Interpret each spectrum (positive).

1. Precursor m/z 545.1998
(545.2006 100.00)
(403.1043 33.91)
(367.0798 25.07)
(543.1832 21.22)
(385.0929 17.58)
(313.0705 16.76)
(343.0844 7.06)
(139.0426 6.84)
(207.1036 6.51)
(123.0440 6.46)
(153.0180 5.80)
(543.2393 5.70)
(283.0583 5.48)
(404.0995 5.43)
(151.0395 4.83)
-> Ion formula probably C26H34NaO11+. A better scan would help confirm this. Observed at 4.0 min.

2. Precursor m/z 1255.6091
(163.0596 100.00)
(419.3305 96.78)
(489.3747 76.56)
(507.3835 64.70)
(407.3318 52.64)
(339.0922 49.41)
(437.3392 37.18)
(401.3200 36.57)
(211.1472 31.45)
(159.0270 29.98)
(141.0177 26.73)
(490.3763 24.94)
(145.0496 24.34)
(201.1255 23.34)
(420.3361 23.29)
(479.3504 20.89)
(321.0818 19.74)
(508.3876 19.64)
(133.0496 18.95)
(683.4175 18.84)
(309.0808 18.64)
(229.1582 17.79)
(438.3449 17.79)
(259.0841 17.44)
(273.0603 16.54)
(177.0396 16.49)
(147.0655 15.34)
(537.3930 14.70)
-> Main product ions: 489.3747 C27H53O7+, 419.3305 C30H43O+, 163.0596 C6H11O5+. [M+H-H2O]+ of C62H96O27; a weak lead is Chakasaponin II, CC=C(C)C(=O)OC1C(OC(=O)C(C)=CC)C2(CO)C(CC1(C)C)C1=CCC3C4(C)CCC(OC5OC(C(=O)O)C(O)C(OC6OCC(O)C(O)C6OC6OCC(O)C(O)C6O)C5OC5OC(CO)C(O)C(O)C5O)C(C)(C)C4CCC3(C)C1(C)C(O)C2O or something close to it. Class: Prenol lipids. (p = 0.50). Observed at 6.0 min.
Structure candidates for C62H96O27 [M+H-H2O]+, most likely first: Chakasaponin II, CC=C(C)C(=O)OC1C(OC(=O)C(C)=CC)C2(CO)C(CC1(C)C)C1=CCC3C4(C)CCC(OC5OC(C(=O)O)C(O)C(OC6OCC(O)C(O)C6OC6OCC(O)C(O)C6O)C5OC5OC(CO)C(O)C(O)C5O)C(C)(C)C4CCC3(C)C1(C)C(O)C2O (0.21); something else (0.79)

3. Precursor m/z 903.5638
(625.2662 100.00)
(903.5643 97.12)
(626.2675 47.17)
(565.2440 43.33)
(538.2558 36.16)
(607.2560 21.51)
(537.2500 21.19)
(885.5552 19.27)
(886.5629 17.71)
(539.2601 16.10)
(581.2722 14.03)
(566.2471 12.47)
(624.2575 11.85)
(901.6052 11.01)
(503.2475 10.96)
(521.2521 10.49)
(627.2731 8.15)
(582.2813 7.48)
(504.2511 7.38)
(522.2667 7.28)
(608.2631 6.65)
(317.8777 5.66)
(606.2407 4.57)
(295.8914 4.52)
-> Mass differences fit H2O to 885.5552. Ion formula probably C55H75N4O7+. This spectrum alone may not be enough to confirm it. (p = 0.59). Observed at 11.1 min.
Structure candidates for C55H74N4O7 [M+H]+, most likely first: C=Cc1c(C)c2cc3nc(c4c5nc(cc6[nH]c(cc1[nH]2)c(C)c6CC)C(C)=C5C(=O)OC4(O)C(=O)OC)C(CCC(=O)OCC=C(C)CCCC(C)CCCC(C)CCCC(C)C)C3C (0.10); something else (0.90)

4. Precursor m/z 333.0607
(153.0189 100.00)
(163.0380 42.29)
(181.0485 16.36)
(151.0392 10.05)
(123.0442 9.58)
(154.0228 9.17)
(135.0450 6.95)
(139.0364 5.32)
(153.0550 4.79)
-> Assigned ions: 181.0485 C9H9O4+, 163.0380 C9H7O3+, 151.0392 C8H7O3+. Composition C16H13O8+; not identified further. Observed at 3.4 min.

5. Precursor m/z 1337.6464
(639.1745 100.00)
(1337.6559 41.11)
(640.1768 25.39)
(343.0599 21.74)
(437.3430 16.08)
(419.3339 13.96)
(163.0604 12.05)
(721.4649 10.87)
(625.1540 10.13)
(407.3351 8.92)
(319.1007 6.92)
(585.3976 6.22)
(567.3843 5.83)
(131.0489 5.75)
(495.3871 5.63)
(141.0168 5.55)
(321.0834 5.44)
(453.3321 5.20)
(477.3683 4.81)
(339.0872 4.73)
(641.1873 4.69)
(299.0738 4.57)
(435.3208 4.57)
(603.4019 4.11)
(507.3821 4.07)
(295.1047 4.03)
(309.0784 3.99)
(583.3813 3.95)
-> Ion formula probably C65H102NaO27+. Another ion of the same compound would help confirm this. Much of the strong signal is not assigned to this ion. Observed at 6.6 min.

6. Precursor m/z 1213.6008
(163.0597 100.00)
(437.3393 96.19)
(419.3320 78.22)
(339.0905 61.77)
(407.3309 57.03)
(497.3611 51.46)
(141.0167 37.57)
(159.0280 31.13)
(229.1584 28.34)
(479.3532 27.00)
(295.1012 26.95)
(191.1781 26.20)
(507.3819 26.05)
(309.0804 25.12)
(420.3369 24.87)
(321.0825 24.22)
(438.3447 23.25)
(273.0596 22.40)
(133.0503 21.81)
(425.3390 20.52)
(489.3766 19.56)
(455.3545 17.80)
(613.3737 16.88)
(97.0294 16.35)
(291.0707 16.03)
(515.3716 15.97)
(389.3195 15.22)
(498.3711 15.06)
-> Main product ions: 437.3393 C30H45O2+, 419.3320 C30H43O+, 163.0597 C6H11O5+. [M+H-H2O]+ of C60H94O26; a weak lead is Floratheasaponin G, CC=C(C)C(=O)OC1C(OC(C)=O)C2(CO)C(O)CC3(C)C(=CCC4C5(C)CCC(OC6OC(C(=O)O)C(O)C(OC7OCC(O)C(O)C7OC7OC(C)C(O)C(O)C7O)C6OC6OC(CO)C(O)C(O)C6O)C(C)(C)C5CCC43C)C2CC1(C)C or something close to it. Class: Prenol lipids. (p = 0.50). Observed at 5.8 min.
Structure candidates for C60H94O26 [M+H-H2O]+, most likely first: Floratheasaponin G, CC=C(C)C(=O)OC1C(OC(C)=O)C2(CO)C(O)CC3(C)C(=CCC4C5(C)CCC(OC6OC(C(=O)O)C(O)C(OC7OCC(O)C(O)C7OC7OC(C)C(O)C(O)C7O)C6OC6OC(CO)C(O)C(O)C6O)C(C)(C)C5CCC43C)C2CC1(C)C (0.10); something else (0.90)

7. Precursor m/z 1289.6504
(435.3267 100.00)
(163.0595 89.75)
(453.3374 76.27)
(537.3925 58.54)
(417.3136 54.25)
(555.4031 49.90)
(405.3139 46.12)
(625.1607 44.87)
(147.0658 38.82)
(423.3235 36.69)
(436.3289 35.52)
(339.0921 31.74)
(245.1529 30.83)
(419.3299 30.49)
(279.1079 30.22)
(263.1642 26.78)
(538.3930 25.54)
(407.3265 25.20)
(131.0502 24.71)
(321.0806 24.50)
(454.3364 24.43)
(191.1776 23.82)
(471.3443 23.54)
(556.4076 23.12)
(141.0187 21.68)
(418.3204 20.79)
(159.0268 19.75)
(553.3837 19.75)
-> Fragments: 435.3267 C30H43O2+, 163.0595 C6H11O5+. Ion formula probably C63H101O27+. Class: Prenol lipids. (p = 0.89). Observed at 6.2 min.
Structure candidates for C63H100O27 [M+H]+, most likely first: CC=C(C)C(=O)OC1C(OC(=O)C(C)CC)C2(CO)C(CC1(C)C)C1=CCC3C4(C)CCC(OC5OC(C(=O)O)C(O)C(OC6OCC(O)C(O)C6OC6OC(C)C(O)C(O)C6O)C5OC5OC(CO)C(O)C(O)C5O)C(C)(C)C4CCC3(C)C1(C)C(O)C2O (0.21); CC=C(C)C(=O)OC1C(OC(=O)C(C)CC)C2(CO)C(O)CC3(C)C(=CCC4C5(C)CCC(OC6OC(C(=O)O)C(O)C(OC7OC(CO)C(O)C(O)C7OC7OCC(O)C(O)C7O)C6OC6OC(CO)C(O)C(O)C6O)C(C)(C)C5CCC43C)C2CC1(C)C (0.15); CC=CC(=O)OC1C(C)OC(OC(=O)C23CCC(C)(C)CC2C2=CCC4C5(C)CCC(OC6OC(CO)C(O)C(O)C6O)C(C)(CO)C5CCC4(C)C2(C)CC3O)C(OC2OC(C)C(OC3OCC(O)C(OC4OC(C)C(O)C(O)C4O)C3O)C(O)C2O)C1O (0.04); something else (0.60)

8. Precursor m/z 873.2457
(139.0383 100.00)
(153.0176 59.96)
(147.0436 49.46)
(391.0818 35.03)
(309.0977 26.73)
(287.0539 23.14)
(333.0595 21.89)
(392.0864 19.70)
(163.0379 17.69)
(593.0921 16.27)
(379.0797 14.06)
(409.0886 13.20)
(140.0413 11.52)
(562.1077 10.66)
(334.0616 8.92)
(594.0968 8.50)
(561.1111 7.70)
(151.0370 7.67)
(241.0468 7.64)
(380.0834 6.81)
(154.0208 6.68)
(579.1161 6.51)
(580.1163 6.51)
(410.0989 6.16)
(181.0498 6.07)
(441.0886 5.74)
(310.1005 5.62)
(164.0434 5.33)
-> Fragments: 153.0176 C7H5O4+, 139.0383 C7H7O3+. [M+H]+ of C41H44O21; a weak lead is CC1OC(Oc2cc(O)c3c(=O)c(OC4OCC(O)C(O)C4OC4OC(COC(=O)C=Cc5ccc(O)cc5)C(O)C(O)C4O)c(-c4ccc(O)cc4)oc3c2)C(O)C(O)C1O or something close to it. Class: Flavonoids. (p = 0.51). Observed at 4.6 min.

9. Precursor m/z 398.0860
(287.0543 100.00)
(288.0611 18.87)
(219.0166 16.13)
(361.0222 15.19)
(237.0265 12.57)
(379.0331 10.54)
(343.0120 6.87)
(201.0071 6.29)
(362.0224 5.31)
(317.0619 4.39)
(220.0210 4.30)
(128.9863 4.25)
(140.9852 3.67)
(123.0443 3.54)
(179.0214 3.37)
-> No formula scored well. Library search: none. Observed at 3.8 min.

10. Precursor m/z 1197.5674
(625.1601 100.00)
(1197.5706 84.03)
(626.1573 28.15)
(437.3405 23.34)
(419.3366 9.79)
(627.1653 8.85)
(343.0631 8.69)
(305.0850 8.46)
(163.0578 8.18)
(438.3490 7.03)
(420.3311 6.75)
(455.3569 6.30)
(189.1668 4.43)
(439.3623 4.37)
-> Fragments: 437.3405 C30H45O2+, 419.3366 C23H47O6+. Composition C57H90NaO25+; not identified further. Much of the strong signal is not assigned to this ion. Observed at 5.7 min.

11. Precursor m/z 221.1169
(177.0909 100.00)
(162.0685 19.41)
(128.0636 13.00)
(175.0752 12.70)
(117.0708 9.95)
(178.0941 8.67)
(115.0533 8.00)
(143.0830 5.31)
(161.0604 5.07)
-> Mass differences fit C2H6O to 175.0752. Ion formula probably C13H17O3+. This spectrum alone may not be enough to confirm it. (p = 0.83). Observed at 4.0 min.
Structure candidates, most likely first: COc1cc(CCC=O)cc2c1OC(C)C2 as [M+H]+ (0.12); 2-methoxy-6-(oxiran-2-ylmethyl)-4-prop-2-enylphenol, C=CCc1cc(CC2CO2)c(O)c(OC)c1 as [M+H]+ (0.04); 3-(2-hydroxy-3-methoxy-5-prop-2-enylphenyl)propane-1,2-diol, C=CCc1cc(CC(O)CO)c(O)c(OC)c1 as [M+H-H2O]+ (0.03); something else (0.81)

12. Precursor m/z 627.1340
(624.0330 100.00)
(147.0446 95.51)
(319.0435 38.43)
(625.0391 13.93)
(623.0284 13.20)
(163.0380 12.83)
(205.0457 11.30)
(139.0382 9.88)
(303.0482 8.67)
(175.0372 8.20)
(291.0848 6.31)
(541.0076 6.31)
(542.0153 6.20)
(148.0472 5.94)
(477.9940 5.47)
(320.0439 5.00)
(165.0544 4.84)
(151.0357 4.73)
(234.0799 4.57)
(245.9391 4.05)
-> Peaks explained: 319.0435 C15H11O8+, 163.0380 C9H7O3+, 147.0446 C9H7O2+, 139.0382 C7H7O3+. C30H27O15+; most likely C30H26O15 as [M+H]+. No structure assigned. (p = 0.95). Observed at 4.2 min.
Structure candidates for C30H26O15 [M+H]+, most likely first: O=C(C=Cc1ccc(O)cc1)OCC1OC(Oc2cc3oc(-c4ccc(O)c(O)c4)c(O)c(=O)c3c(O)c2O)C(O)C(O)C1O (0.06); O=C(C=Cc1ccc(O)cc1)OCC1OC(Oc2cc(-c3oc4cc(O)cc(O)c4c(=O)c3O)cc(O)c2O)C(O)C(O)C1O (0.04); something else (0.90)

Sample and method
Source given for the study: food metagenome
Acquired on: maXis
Preparation in this study: Ethanol extraction (FoodOmics protocol); C18 reversed-phase UHPLC; Bruker maXis Impact qTOF, positive polarity, MS and MS/MS.
Extract: ethanol
Method: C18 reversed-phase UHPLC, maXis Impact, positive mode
Material: Black tea
Title: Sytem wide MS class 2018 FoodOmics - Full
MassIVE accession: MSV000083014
